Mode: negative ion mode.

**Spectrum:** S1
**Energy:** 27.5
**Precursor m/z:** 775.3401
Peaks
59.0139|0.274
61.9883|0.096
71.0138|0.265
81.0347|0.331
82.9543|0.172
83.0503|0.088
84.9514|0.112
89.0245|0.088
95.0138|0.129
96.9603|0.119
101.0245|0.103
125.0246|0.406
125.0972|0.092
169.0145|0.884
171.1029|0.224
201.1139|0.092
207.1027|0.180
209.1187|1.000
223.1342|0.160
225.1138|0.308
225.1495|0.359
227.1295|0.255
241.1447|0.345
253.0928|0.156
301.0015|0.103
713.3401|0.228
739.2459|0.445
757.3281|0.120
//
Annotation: Ion formula probably C36H55O18-.
Peak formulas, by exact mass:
  59.0139 C2H3O2-
  71.0138 C3H3O2-
  81.0347 C5H5O-
  83.0503 C5H7O-
  89.0245 C3H5O3-
  95.0138 C5H3O2-
  101.0245 C4H5O3-
  125.0246 C6H5O3-
  125.0972 C8H13O-
  169.0145 C7H5O5-
  171.1029 C9H15O3-
  201.1139 C10H17O4-
  207.1027 C12H15O3-
  209.1187 C12H17O3-
  223.1342 C13H19O3-
  225.1138 C12H17O4-
  225.1495 C13H21O3-
  227.1295 C12H19O4-
  241.1447 C13H21O4-
  253.0928 C9H17O8-
  713.3401 C35H53O15- loss of CH2O3
  757.3281 C36H53O17- loss of H2O

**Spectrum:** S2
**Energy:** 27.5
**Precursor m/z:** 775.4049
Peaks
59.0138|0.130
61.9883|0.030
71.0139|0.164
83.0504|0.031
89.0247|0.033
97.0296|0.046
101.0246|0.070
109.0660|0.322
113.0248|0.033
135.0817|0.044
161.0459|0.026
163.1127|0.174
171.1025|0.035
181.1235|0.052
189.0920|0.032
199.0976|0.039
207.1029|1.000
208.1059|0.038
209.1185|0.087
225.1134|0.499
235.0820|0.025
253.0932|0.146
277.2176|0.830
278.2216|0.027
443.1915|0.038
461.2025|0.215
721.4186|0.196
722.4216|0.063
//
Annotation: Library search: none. Formula: undetermined. Low-mass fragments fit 109.0660 C7H9O-, 101.0246 C4H5O3-, 71.0139 C3H3O2-, 59.0138 C2H3O2-.

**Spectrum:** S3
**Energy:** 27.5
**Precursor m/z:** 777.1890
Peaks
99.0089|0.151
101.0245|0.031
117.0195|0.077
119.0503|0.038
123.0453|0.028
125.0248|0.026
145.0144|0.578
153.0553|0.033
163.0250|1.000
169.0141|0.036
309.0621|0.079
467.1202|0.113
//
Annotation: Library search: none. Formula: undetermined. Low-mass fragments fit 145.0144 C5H5O5-, 117.0195 C4H5O4-, 99.0089 C4H3O3-.

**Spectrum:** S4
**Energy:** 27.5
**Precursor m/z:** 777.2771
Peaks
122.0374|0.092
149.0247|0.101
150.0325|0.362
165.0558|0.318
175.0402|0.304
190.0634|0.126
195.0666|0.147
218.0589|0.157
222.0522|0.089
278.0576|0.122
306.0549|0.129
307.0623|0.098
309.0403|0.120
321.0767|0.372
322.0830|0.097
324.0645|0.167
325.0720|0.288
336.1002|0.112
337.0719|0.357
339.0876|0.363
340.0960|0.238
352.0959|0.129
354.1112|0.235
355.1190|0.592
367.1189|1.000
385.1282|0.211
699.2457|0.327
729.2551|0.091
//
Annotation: [M-H]- of C41H46O15; a weak lead is COc1cc(C(O)C(CO)Oc2ccc(C(O)C(CO)Oc3c(OC)cc(C4Oc5c(OC)cc(C=CC=O)cc5C4CO)cc3OC)cc2OC)ccc1O or something close to it.
Peak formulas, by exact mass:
  149.0247 C8H5O3-
  150.0325 C8H6O3-•
  165.0558 C9H9O3-
  175.0402 C10H7O3-
  190.0634 C11H10O3-•
  195.0666 C10H11O4-
  218.0589 C12H10O4-•
  306.0549 C18H10O5-•
  307.0623 C18H11O5-
  309.0403 C17H9O6-
  321.0767 C19H13O5-
  324.0645 C18H12O6-•
  325.0720 C18H13O6-
  336.1002 C20H16O5-•
  337.0719 C19H13O6-
  339.0876 C19H15O6-
  340.0960 C19H16O6-•
  352.0959 C20H16O6-•
  354.1112 C20H18O6-•
  355.1190 C20H19O6-
  367.1189 C21H19O6-
  699.2457 C39H39O12- loss of C2H6O3
  729.2551 C40H41O13- loss of CH4O2
Structure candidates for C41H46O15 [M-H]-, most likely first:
  0.32 COc1cc(C(O)C(CO)Oc2ccc(C(O)C(CO)Oc3c(OC)cc(C4Oc5c(OC)cc(C=CC=O)cc5C4CO)cc3OC)cc2OC)ccc1O
  0.68 something else

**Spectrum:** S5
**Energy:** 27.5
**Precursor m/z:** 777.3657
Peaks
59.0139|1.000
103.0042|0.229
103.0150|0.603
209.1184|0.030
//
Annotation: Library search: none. Formula: undetermined. Low-mass fragments fit 103.0042 C3H3O4-, 59.0139 C2H3O2-.

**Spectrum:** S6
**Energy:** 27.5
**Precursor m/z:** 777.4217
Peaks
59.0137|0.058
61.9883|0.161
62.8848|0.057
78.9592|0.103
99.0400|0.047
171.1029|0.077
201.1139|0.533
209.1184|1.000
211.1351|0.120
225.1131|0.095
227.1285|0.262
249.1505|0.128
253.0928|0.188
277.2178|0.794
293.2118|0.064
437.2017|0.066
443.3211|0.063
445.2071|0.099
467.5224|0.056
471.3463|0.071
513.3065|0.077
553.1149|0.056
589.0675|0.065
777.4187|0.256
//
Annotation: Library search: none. Formula: undetermined. Low-mass fragments fit 171.1029 C9H15O3-, 59.0137 C2H3O2-.

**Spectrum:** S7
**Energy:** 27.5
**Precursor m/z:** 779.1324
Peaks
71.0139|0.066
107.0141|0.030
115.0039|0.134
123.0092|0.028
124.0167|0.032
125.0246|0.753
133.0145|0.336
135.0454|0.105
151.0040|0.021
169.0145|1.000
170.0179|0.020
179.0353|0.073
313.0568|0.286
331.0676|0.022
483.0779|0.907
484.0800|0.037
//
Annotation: Ion C33H31O22-, likely [M-H]- of C33H32O22; structure open.
Peak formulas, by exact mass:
  71.0139 C3H3O2-
  115.0039 C4H3O4-
  125.0246 C6H5O3-
  133.0145 C4H5O5-
  135.0454 C8H7O2-
  169.0145 C7H5O5-
  179.0353 C9H7O4-
  313.0568 C13H13O9-
  483.0779 C20H19O14-

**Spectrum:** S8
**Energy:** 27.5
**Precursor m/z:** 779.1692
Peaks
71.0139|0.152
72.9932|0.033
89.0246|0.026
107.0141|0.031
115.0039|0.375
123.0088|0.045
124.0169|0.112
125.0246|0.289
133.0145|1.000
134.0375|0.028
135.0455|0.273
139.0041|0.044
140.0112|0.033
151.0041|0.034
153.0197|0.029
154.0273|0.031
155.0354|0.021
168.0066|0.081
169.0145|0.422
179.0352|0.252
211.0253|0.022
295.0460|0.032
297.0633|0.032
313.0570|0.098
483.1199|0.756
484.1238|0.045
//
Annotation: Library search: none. Formula: undetermined. Low-mass fragments fit 125.0246 C6H5O3-, 115.0039 C4H3O4-, 71.0139 C3H3O2-.

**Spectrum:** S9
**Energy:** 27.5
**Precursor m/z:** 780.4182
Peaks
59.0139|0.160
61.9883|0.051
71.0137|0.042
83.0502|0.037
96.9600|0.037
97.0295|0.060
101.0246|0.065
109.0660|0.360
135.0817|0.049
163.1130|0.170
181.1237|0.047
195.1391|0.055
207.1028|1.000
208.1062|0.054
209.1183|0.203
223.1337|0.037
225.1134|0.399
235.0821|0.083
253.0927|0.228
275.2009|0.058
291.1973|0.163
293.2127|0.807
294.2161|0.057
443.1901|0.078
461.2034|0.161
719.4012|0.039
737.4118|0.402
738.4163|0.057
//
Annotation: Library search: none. Formula: undetermined. Losses from the precursor: HNCO to 737.4118. Low-mass fragments fit 163.1130 C11H15O-, 109.0660 C7H9O-, 101.0246 C4H5O3-, 97.0295 C5H5O2-, 59.0139 C2H3O2-.

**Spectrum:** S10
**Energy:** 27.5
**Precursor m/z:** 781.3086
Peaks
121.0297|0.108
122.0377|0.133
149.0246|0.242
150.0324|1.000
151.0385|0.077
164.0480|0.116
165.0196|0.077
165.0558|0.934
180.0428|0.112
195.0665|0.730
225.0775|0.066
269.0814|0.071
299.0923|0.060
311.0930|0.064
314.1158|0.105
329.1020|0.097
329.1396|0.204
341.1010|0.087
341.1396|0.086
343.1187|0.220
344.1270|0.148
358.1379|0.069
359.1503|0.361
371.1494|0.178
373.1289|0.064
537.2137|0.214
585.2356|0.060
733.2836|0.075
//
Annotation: Ion C41H49O15-, likely [M-H]- of C41H50O15; structure open.
Peak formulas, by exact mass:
  121.0297 C7H5O2-
  122.0377 C7H6O2-•
  149.0246 C8H5O3-
  150.0324 C8H6O3-•
  164.0480 C9H8O3-•
  165.0196 C8H5O4-
  165.0558 C9H9O3-
  180.0428 C9H8O4-•
  195.0665 C10H11O4-
  225.0775 C11H13O5-
  269.0814 C16H13O4-
  299.0923 C17H15O5-
  311.0930 C18H15O5-
  314.1158 C18H18O5-•
  329.1396 C19H21O5-
  341.1396 C20H21O5-
  343.1187 C19H19O6-
  344.1270 C19H20O6-•
  359.1503 C20H23O6-
  371.1494 C21H23O6-
  373.1289 C20H21O7-
  537.2137 C30H33O9-
  585.2356 C31H37O11-
Structure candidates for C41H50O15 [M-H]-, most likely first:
  0.13 COc1cc(C(O)C(CO)Oc2ccc(C(O)C(CO)Oc3c(OC)cc(C4Oc5c(OC)cc(CCCO)cc5C4CO)cc3OC)cc2OC)ccc1O (in silico)
  0.87 something else

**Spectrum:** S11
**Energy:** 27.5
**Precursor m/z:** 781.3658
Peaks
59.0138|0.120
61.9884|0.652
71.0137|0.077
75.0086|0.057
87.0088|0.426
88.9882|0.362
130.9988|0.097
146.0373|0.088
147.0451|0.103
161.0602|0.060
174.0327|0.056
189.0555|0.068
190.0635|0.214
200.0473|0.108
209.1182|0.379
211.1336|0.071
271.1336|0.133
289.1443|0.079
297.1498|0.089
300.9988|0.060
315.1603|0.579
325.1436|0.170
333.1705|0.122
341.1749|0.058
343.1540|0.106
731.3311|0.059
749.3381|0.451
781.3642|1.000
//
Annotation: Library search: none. Formula: undetermined. Low-mass fragments fit 87.0088 C3H3O3-, 75.0086 C2H3O3-, 71.0137 C3H3O2-, 59.0138 C2H3O2-.

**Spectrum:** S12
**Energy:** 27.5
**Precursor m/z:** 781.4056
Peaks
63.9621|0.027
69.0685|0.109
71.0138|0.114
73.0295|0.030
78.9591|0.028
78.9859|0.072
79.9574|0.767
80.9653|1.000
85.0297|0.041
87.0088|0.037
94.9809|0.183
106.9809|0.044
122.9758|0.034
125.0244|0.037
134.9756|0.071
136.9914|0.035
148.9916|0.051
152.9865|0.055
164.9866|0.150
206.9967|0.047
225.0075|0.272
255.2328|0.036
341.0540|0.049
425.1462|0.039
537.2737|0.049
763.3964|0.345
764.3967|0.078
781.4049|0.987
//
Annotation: Ion C37H65O15S-, likely [M-H]- of C37H66O15S; structure open.
Peak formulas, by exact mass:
  71.0138 C3H3O2-
  78.9859 CH3O2S-
  80.9653 HO3S-
  85.0297 C4H5O2-
  94.9809 CH3O3S-
  106.9809 C2H3O3S-
  134.9756 C3H3O4S-
  148.9916 C4H5O4S-
  152.9865 C3H5O5S-
  164.9866 C4H5O5S-
  206.9967 C6H7O6S-
  225.0075 C6H9O7S-
  341.0540 C11H17O10S-
  537.2737 C25H45O10S-
  763.3964 C37H63O14S- loss of H2O
  781.4049 C37H65O15S- (precursor)

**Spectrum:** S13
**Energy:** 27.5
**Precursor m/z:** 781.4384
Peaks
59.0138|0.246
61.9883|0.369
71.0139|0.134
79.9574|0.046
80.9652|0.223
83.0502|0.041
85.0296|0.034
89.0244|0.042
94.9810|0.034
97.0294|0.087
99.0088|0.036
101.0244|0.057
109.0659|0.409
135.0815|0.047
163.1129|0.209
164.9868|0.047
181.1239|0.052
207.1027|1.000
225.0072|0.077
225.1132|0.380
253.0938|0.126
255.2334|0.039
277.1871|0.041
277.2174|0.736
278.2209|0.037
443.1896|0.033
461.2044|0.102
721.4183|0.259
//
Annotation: Ion formula probably C41H65O14-.
Peak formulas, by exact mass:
  59.0138 C2H3O2-
  71.0139 C3H3O2-
  83.0502 C5H7O-
  89.0244 C3H5O3-
  97.0294 C5H5O2-
  101.0244 C4H5O3-
  109.0659 C7H9O-
  135.0815 C9H11O-
  163.1129 C11H15O-
  181.1239 C11H17O2-
  207.1027 C12H15O3-
  225.1132 C12H17O4-
  253.0938 C9H17O8-
  277.2174 C18H29O2-
  461.2044 C21H33O11-
  721.4183 C39H61O12- loss of C2H4O2

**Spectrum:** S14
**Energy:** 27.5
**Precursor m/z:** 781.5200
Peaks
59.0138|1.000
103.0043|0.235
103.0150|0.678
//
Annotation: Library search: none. Formula: undetermined. Low-mass fragments fit 103.0043 C3H3O4-, 59.0138 C2H3O2-.

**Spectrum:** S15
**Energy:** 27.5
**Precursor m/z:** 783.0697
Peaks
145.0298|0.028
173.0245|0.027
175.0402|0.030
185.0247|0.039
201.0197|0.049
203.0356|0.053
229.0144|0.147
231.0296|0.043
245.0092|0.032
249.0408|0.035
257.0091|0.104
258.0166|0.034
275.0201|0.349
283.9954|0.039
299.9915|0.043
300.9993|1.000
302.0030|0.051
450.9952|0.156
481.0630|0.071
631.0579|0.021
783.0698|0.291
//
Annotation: [M-H]- of C34H24O22; a weak lead is O=C1OC2C(O)OC3COC(=O)c4cc(O)c(O)c(O)c4-c4c(cc(O)c(O)c4O)C(=O)OC3C2OC(=O)c2cc(O)c(O)c(O)c2-c2cc1c(O)c(O)c2O or something close to it.
Peak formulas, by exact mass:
  203.0356 C11H7O4-
  231.0296 C12H7O5-
  275.0201 C13H7O7-
  783.0698 C34H23O22- (precursor)
Structure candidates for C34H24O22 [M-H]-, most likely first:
  0.35 Pedunculagin, O=C1OCC2OC(O)C3OC(=O)c4cc(O)c(O)c(O)c4-c4c(cc(O)c(O)c4O)C(=O)OC3C2OC(=O)c2cc(O)c(O)c(O)c2-c2c1cc(O)c(O)c2O
  0.05 O=C1OCC2OC(O)C3OC(=O)c4cc(O)c(O)c(O)c4-c4c(cc(O)c(O)c4O)C(=O)OC2C3OC(=O)c2cc(O)c(O)c(O)c2-c2c1cc(O)c(O)c2O
  0.04 O=C1OC2C(O)OC3COC(=O)c4cc(O)c(O)c(O)c4-c4c(cc(O)c(O)c4O)C(=O)OC3C2OC(=O)c2cc(O)c(O)c(O)c2-c2cc1c(O)c(O)c2O
  0.03 O=C1OCC2OC3OC(=O)c4cc(O)c(O)c(O)c4-c4c(cc(O)c(O)c4O)C(=O)OC(C3O)C2OC(=O)c2cc(O)c(O)c(O)c2-c2c1cc(O)c(O)c2O
  0.53 something else

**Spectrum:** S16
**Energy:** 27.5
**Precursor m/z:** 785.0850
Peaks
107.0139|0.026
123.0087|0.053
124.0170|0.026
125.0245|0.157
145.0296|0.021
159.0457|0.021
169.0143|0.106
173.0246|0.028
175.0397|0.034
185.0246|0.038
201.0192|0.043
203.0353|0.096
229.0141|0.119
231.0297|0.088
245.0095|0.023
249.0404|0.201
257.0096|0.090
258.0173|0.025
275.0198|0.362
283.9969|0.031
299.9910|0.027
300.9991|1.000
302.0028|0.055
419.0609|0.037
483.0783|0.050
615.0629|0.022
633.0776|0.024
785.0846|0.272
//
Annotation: Ion C34H25O22-, likely [M-H]- of C34H26O22; structure open. Likely class: Tannins.
Peak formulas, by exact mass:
  125.0245 C6H5O3-
  169.0143 C7H5O5-
  203.0353 C11H7O4-
  231.0297 C12H7O5-
  249.0404 C12H9O6-
  275.0198 C13H7O7-
  785.0846 C34H25O22- (precursor)
Structure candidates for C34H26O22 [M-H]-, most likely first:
  0.09 Tellimagrandin I, O=CC(OC(=O)c1cc(O)c(O)c(O)c1)C(OC(=O)c1cc(O)c(O)c(O)c1)C1OC(=O)c2cc(O)c(O)c(O)c2-c2c(cc(O)c(O)c2O)C(=O)OCC1O
  0.06 O=C(OCC1OC(OC(=O)c2cc(O)c(O)c(O)c2)C(O)C2OC(=O)c3cc(O)c(O)c(O)c3-c3c(cc(O)c(O)c3O)C(=O)OC12)c1cc(O)c(O)c(O)c1
  0.85 something else

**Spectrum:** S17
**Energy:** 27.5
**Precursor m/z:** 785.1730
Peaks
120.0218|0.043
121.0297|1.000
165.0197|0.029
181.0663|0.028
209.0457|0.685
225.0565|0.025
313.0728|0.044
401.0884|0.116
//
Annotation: [M-H]- of C40H34O17; best candidate, uncertain: O=C(O)c1ccc(C(=O)OCCOC(=O)c2ccc(C(=O)OCCOC(=O)c3ccc(C(=O)OCCOC(=O)c4ccc(C(=O)OCCO)cc4)cc3)cc2)cc1.
Peak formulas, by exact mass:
  121.0297 C7H5O2-
  209.0457 C10H9O5-
  313.0728 C17H13O6-
  401.0884 C20H17O9-
Structure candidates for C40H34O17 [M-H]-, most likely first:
  0.67 O=C(O)c1ccc(C(=O)OCCOC(=O)c2ccc(C(=O)OCCOC(=O)c3ccc(C(=O)OCCOC(=O)c4ccc(C(=O)OCCO)cc4)cc3)cc2)cc1
  0.33 something else

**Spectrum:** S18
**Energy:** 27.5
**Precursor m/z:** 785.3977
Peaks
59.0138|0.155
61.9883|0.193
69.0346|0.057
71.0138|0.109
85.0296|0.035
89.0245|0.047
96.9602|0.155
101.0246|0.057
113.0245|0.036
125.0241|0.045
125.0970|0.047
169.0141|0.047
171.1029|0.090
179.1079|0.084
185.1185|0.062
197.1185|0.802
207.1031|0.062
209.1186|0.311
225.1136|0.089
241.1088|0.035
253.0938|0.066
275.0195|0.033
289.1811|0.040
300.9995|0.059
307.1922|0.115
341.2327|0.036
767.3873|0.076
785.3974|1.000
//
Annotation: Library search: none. Formula: undetermined. Low-mass fragments fit 171.1029 C9H15O3-, 125.0970 C8H13O-, 101.0246 C4H5O3-, 89.0245 C3H5O3-, 71.0138 C3H3O2-, 69.0346 C4H5O-, 59.0138 C2H3O2-.

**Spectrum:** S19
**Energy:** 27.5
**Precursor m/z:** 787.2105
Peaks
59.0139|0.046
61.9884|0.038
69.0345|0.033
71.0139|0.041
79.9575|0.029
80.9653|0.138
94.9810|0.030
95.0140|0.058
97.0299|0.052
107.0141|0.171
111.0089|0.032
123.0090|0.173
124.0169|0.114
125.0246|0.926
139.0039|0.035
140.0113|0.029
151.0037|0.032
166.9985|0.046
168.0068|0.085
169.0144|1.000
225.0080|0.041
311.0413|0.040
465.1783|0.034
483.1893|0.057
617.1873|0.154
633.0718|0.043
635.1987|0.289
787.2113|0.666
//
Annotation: Ion C37H39O19-, likely [M-H]- of C37H40O19; structure open.
Peak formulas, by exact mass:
  59.0139 C2H3O2-
  71.0139 C3H3O2-
  95.0140 C5H3O2-
  97.0299 C5H5O2-
  124.0169 C6H4O3-•
  125.0246 C6H5O3-
  169.0144 C7H5O5-
  311.0413 C13H11O9-
  483.1893 C23H31O11-
  617.1873 C30H33O14-
  633.0718 C27H21O18-
  635.1987 C30H35O15-
  787.2113 C37H39O19- (precursor)

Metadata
Study organism: Stachyurus yunnanensis
Instrument: Q Exactive
Data set: Reference metabolome of Stachyurus yunnanensis, several tissues, redundant spectra removed
